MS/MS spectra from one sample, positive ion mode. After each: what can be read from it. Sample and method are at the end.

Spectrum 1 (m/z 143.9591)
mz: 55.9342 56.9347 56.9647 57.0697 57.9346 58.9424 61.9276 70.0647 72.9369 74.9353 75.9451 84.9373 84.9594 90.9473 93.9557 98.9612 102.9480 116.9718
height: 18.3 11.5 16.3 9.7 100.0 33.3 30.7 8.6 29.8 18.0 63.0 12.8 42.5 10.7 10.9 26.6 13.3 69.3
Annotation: Reads as inorganic or metal-containing ion. Elutes at 1146 s.

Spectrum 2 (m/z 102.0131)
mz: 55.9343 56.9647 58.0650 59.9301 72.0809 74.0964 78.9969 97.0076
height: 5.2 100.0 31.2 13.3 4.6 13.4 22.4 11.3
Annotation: Unknown. Elutes at 1146 s.

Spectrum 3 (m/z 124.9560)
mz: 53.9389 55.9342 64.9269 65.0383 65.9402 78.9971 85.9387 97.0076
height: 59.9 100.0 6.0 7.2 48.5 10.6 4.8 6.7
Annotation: Reads as inorganic or metal-containing ion. Elutes at 1144 s.

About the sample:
Organism or sample type: Piper
MS platform: Orbitrap ID-X
Preparation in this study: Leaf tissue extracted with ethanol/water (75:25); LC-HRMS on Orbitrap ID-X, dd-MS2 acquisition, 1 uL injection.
Extract: ethanol/water 75:25
Method: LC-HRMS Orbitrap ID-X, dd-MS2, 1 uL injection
Material: leaf
Title: Piper Plants LC-HRMS Screening
Accession: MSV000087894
